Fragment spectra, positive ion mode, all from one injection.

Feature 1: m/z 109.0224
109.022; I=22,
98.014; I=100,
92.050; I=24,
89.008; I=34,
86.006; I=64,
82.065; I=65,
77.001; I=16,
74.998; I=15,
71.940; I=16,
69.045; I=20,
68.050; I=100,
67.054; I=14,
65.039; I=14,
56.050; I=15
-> No confident match or formula. tR 223 s.

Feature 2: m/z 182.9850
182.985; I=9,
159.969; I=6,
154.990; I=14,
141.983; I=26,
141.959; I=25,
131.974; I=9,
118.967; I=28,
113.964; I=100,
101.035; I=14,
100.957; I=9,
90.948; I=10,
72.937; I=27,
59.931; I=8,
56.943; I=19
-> Likely iron adduct ion: FeC5H7N2O2+. Estimated probability 0.93. tR 245 s.

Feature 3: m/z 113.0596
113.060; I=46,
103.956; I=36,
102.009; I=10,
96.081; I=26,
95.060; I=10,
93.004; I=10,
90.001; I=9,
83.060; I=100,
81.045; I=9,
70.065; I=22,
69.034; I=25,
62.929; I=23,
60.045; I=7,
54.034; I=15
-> Unknown. tR 219 s.

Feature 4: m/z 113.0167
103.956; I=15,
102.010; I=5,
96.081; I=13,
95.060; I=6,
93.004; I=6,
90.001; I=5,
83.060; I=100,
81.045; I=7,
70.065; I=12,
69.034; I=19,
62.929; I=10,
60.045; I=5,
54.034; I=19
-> Not annotated. tR 222 s.

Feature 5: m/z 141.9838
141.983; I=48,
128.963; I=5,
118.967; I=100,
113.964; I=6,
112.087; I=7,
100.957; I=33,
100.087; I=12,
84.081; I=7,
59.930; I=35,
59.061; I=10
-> Unknown. tR 219 s.

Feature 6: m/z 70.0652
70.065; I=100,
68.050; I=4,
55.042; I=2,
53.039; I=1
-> The ion is C4H8N+. tR 263 s.

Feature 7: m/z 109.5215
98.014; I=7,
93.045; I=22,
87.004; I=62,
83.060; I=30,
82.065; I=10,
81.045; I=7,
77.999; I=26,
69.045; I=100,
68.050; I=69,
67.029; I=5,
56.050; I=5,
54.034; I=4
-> Not annotated. tR 250 s.

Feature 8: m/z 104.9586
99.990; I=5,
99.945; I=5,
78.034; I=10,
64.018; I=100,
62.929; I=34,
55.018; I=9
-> No annotation. tR 251 s.

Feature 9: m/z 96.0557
96.056; I=100 = C4H6N3+ precursor,
81.057; I=14,
81.045; I=58,
79.054; I=8,
69.057; I=3,
69.053; I=7,
69.045; I=20 = C3H5N2+ (HCN lost),
68.050; I=23,
56.050; I=3 = C3H6N+ (CN2 lost),
55.042; I=16,
55.029; I=32 = C2H3N2+ (C2H3N lost),
54.034; I=43 = C3H4N+ (CH2N2 lost)
-> Ion formula probably C4H6N3+. Estimated probability 0.70. tR 240 s.
Candidates for C4H5N3 [M+H]+, with the chance of each: 14% 2-aminopyrimidine, Nc1ncccn1; 86% not listed

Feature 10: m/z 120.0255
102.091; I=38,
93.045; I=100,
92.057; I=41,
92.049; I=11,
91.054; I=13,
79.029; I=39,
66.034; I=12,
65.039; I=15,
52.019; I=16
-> Unknown. tR 225 s.

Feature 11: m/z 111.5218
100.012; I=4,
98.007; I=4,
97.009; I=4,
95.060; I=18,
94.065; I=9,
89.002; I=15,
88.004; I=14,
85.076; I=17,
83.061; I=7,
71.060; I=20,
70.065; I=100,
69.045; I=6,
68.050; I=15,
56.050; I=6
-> Not annotated. tR 265 s.

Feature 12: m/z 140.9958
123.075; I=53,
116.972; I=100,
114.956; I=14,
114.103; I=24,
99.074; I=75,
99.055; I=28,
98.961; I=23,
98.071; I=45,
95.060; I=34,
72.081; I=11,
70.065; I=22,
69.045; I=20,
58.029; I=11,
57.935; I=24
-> Unassigned. tR 246 s.

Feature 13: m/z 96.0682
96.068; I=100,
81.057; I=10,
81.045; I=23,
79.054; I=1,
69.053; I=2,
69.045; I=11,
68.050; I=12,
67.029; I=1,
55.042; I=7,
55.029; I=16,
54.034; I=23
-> Unknown. tR 226 s.

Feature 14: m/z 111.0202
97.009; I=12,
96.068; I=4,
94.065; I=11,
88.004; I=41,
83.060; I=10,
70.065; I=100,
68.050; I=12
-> Unknown. tR 270 s.

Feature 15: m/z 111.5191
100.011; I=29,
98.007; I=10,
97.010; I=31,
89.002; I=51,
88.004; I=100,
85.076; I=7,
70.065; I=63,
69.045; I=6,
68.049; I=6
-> No confident match or formula. tR 220 s.

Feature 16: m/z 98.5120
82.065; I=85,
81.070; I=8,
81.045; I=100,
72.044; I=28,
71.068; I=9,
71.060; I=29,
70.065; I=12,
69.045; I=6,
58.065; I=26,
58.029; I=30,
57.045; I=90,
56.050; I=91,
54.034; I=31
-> Not annotated. tR 238 s.

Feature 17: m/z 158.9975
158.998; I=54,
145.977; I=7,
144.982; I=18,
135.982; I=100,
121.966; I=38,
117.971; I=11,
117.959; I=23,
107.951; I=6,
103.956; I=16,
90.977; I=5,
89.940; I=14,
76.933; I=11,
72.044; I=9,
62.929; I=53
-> Likely inorganic or metal-containing ion. Estimated probability 0.80. tR 225 s.

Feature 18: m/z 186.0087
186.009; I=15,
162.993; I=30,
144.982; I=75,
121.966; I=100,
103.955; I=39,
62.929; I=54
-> Likely inorganic or metal-containing ion. Estimated probability 0.80. tR 250 s.

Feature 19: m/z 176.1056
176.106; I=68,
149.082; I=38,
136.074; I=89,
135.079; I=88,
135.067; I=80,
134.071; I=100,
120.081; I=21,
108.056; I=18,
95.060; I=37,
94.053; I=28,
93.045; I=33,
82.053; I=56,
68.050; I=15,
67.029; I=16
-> No confident match or formula. tR 246 s.

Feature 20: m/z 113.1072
113.107; I=20 = C6H13N2+ precursor,
103.956; I=18,
102.009; I=5,
96.081; I=13 = C6H10N+ (NH3 lost),
95.060; I=6,
93.004; I=5,
90.001; I=5,
83.060; I=100 = C4H7N2+ (C2H6 lost),
81.045; I=6,
70.065; I=13 = C4H8N+ (C2H5N lost),
69.034; I=16,
62.929; I=11,
54.034; I=17 = C3H4N+ (C3H9N lost)
-> Likely formula C6H12N2 ([M+H]+, ion C6H13N2+). Estimated probability 0.85. tR 225 s.

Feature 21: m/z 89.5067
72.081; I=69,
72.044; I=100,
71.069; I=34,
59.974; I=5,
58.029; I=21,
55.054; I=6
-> No confident match or formula. tR 218 s.

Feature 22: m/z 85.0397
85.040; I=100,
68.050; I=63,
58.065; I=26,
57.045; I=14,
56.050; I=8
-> Likely formula C3H4N2O ([M+H]+, ion C3H5N2O+). tR 240 s.

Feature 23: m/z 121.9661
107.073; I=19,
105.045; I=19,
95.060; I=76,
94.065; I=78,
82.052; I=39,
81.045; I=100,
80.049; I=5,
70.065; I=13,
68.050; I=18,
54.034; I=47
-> No annotation. tR 236 s.

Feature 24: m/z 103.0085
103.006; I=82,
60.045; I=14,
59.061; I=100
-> No annotation. tR 237 s.

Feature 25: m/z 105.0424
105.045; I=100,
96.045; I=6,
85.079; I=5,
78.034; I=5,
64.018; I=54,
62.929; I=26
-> Unknown. tR 239 s.

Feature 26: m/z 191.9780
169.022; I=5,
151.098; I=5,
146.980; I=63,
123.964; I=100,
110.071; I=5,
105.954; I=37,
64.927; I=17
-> Formula candidates: C5H6NO3S2+ 0.74. The first would be C5H5NO3S2 as [M+H]+. tR 236 s.

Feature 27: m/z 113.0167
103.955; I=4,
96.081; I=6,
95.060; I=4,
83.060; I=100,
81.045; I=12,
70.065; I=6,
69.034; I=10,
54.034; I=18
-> No annotation. tR 265 s.

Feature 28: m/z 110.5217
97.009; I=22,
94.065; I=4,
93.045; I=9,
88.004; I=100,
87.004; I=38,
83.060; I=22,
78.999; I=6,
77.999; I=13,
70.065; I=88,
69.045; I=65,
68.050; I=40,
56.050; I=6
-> Not annotated. tR 242 s.

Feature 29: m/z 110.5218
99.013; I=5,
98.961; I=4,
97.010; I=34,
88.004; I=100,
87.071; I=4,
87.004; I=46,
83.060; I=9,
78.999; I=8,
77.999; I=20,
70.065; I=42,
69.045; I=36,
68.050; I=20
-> Unassigned. tR 220 s.

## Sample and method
Acquired on: Q Exactive
Method: Q Exactive, positive mode, ddMS2
Run type: blank
Study: Mice GIMap Oesophagus Positive
